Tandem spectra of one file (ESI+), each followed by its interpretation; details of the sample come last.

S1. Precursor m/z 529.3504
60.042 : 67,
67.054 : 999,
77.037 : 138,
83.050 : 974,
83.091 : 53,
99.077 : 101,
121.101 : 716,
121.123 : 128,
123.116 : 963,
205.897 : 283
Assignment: Low-mass fragments fit 123.116 C9H15+, 121.101 C9H13+, 67.054 C5H7+. RT 5.2 min.

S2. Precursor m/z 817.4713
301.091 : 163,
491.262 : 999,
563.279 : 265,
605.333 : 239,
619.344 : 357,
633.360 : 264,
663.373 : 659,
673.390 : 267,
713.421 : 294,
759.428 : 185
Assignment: Ion formula probably C43H70NaO13+. This scan alone may not settle the call. RT 5.2 min.
Fragment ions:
  563.279 C28H44NaO10+

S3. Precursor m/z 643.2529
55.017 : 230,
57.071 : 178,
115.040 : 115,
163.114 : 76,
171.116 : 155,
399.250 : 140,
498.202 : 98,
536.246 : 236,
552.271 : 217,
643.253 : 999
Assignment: Low-mass fragments fit 57.071 C4H9+, 55.017 C3H3O+. RT 5.3 min.

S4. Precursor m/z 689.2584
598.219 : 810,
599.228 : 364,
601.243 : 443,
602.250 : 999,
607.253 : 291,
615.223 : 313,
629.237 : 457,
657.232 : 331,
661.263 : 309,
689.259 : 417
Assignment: Ion C37H38N4NaO8+, likely [M+Na]+ of C37H38N4O8; structure open. Another ion of the same compound would help confirm this. RT 5.4 min.
Fragment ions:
  689.259 C37H38N4NaO8+ (precursor)
  661.263 C36H38N4NaO7+ (loss of CO)
  657.232 C36H34N4NaO7+ (loss of CH4O)
  629.237 C35H34N4NaO6+ (loss of C2H4O2)

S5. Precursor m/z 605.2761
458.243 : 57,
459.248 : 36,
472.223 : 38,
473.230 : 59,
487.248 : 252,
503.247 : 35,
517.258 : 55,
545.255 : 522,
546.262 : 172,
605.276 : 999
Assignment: Ion C36H37N4O5+, likely [M+H]+ of C36H36N4O5; structure open. Class: Tetrapyrroles and derivatives. RT 5.8 min.
Fragment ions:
  605.276 C36H37N4O5+ (precursor)
  545.255 C34H33N4O3+ (loss of C2H4O2)
  517.258 C33H33N4O2+ (loss of C3H4O3)
  503.247 C32H31N4O2+ (loss of C4H6O3)
  458.243 C28H32N3O3+ (loss of C8H5NO2)

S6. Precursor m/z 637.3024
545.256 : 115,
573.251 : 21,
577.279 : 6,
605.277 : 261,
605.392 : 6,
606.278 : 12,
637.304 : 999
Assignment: Ion C37H41N4O6+, likely [M+H]+ of C37H40N4O6; structure open. Class: Tetrapyrroles and derivatives. RT 5.9 min.
Fragment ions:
  637.304 C37H41N4O6+ (precursor)
  605.277 C36H37N4O5+ (loss of CH4O)
  573.251 C35H33N4O4+ (loss of C2H8O2)
  545.256 C34H33N4O3+ (loss of C3H8O3)
Chance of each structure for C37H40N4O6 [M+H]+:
  C=Cc1c2[nH]c(c1C)C=C1NC(=C3c4[nH]c(c(C)c4C(=O)C3C(=O)OC)C=c3[nH]c(c(C=O)c3CC)=C2)C(CCC(=O)OCC)C1C: 0.08
  C=Cc1c(C)c2cc3nc(c(CC(=O)OC)c4nc(cc5[nH]c(cc1[nH]2)c(C)c5CC)C(C)=C4C(=O)OC)C(CCC(=O)OC)=C3C (in silico): 0.08
  something else: 0.84

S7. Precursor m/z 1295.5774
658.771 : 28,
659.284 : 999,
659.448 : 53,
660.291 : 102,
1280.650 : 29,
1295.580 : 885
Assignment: The ion is C74H80N8NaO12+. Another ion of the same compound would help confirm this. Much of the strong signal is not assigned to this ion. RT 5.9 min.

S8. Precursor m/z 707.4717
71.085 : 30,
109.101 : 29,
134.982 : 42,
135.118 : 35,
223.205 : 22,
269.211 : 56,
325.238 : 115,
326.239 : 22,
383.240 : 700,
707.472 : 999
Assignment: Ion formula probably C38H68NaO10+. Another ion of the same compound would help confirm this. RT 6.2 min.
Fragment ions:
  707.472 C38H68NaO10+ (precursor)
  325.238 C19H33O4+
  269.211 C16H29O3+
  109.101 C8H13+
  71.085 C5H11+

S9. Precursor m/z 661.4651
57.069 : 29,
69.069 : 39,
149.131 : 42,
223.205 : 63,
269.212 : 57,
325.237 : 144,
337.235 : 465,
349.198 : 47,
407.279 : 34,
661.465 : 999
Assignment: Low-mass fragments fit 69.069 C5H9+, 57.069 C4H9+. RT 6.3 min.

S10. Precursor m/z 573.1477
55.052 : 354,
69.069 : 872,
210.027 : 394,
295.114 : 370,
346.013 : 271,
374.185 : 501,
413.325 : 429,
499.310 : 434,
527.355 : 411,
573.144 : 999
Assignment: Low-mass fragments fit 69.069 C5H9+. RT 6.3 min.

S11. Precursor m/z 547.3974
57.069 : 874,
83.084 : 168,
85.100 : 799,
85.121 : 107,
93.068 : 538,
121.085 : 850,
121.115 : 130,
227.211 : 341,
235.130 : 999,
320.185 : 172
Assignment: Low-mass fragments fit 121.085 C5H13O3+, 85.100 C6H13+, 83.084 C6H11+, 57.069 C4H9+. RT 6.3 min.

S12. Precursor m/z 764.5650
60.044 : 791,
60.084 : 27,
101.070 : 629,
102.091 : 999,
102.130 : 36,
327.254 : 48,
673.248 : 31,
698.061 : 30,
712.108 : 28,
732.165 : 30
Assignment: Low-mass fragments fit 101.070 C4H9N2O+, 60.044 C2H6NO+. RT 6.4 min.

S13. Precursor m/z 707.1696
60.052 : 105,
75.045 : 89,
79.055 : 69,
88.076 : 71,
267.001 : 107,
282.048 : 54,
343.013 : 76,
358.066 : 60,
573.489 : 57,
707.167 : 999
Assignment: Low-mass fragments fit 88.076 C4H10NO+, 79.055 C6H7+, 75.045 C3H7O2+. RT 6.6 min.

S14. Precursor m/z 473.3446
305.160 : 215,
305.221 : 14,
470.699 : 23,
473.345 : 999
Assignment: Ion formula probably C24H50NaO7+. This scan alone may not settle the call. RT 6.6 min.

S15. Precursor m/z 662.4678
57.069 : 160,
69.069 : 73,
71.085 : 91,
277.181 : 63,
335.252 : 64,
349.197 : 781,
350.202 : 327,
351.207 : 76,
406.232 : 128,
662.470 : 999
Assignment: Ion formula probably C37H66NaO8+. The selected precursor is its M+1 isotope peak. RT 6.7 min.

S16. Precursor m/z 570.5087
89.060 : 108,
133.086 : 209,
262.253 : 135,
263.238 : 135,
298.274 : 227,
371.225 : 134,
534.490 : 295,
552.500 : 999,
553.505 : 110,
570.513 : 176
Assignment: A weak lead: Cer 34:1;O4, C34H67NO5, [M+H]+. RT 6.8 min.
Fragment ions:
  570.513 C34H68NO5+ (precursor)
  552.500 C34H66NO4+ (loss of H2O)
  534.490 C34H64NO3+ (loss of 2 H2O)
  298.274 C18H36NO2+
  263.238 C18H31O+
  262.253 C18H32N+

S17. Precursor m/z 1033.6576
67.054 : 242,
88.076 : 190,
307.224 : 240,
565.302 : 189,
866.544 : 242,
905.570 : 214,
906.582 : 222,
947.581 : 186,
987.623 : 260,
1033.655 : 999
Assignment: Low-mass fragments fit 88.076 C4H10NO+, 67.054 C5H7+. RT 6.9 min.

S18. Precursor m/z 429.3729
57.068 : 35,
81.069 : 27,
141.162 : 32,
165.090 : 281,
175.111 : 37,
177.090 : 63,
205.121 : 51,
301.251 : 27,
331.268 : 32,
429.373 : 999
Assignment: Ion formula probably C29H49O2+. RT 6.9 min.
Fragment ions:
  429.373 C29H49O2+ (precursor)
  301.251 C21H33O+ (loss of C8H16O)
  205.121 C13H17O2+
  177.090 C11H13O2+
  175.111 C12H15O+
  165.090 C10H13O2+

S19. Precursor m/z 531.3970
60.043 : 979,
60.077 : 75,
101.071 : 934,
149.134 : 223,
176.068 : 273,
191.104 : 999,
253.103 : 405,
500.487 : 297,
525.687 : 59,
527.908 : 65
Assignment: Low-mass fragments fit 101.071 C4H9N2O+, 60.043 C2H6NO+. RT 7.1 min.

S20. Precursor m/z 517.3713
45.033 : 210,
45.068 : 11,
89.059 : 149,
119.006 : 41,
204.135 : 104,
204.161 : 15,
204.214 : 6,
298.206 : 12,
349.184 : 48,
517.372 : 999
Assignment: Likely Dodecylheptaglycol, CCCCCCCCCCCCOCCOCCOCCOCCOCCOCCOCCO or a close isomer (C26H54O8, [M+Na]+). RT 7.6 min.
Fragment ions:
  517.372 C26H54NaO8+ (precursor)
  349.184 C14H30NaO8+ (loss of C12H24)
  89.059 C4H9O2+
  45.033 C2H5O+
Chance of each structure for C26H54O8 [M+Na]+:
  Dodecylheptaglycol, CCCCCCCCCCCCOCCOCCOCCOCCOCCOCCOCCO: 0.70
  something else: 0.30

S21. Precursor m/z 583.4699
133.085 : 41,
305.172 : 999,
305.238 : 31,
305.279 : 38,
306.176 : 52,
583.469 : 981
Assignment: Ion formula probably C36H64NaO4+. RT 7.7 min.

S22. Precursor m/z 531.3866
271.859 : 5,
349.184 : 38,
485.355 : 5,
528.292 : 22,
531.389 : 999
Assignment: Ion C27H56NaO8+, likely [M+Na]+ of C27H56O8; structure open. Class: Organooxygen compounds. Another ion of the same compound would help confirm this. RT 7.7 min.
Fragment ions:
  531.389 C27H56NaO8+ (precursor)
  349.184 C14H30NaO8+ (loss of C13H26)

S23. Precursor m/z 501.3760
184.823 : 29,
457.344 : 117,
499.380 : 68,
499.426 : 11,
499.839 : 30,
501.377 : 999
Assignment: Ion formula probably C26H54NaO7+. This scan alone may not settle the call. RT 8.0 min.

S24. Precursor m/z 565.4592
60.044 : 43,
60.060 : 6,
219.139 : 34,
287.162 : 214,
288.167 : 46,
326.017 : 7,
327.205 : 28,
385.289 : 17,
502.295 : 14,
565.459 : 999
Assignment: Low-mass fragments fit 60.044 C2H6NO+. Candidate ion formulas, none certain: C33H61N2O5+, score 0.12. RT 8.4 min.

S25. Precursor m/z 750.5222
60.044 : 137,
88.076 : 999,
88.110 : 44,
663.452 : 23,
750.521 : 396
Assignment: Low-mass fragments fit 88.076 C4H10NO+, 60.044 C2H6NO+. RT 8.7 min.

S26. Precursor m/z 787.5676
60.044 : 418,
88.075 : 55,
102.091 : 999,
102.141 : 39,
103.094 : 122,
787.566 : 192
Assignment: Low-mass fragments fit 88.075 C4H10NO+, 60.044 C2H6NO+. RT 9.7 min.

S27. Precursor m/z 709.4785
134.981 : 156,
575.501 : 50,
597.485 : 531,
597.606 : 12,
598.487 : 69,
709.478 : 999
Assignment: The ion is C38H71NaO8P+. RT 9.8 min.

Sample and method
Sample origin: Thapsia garganica
Preparation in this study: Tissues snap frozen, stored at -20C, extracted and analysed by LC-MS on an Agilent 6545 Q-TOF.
Study: Thapsia Chemical Defense
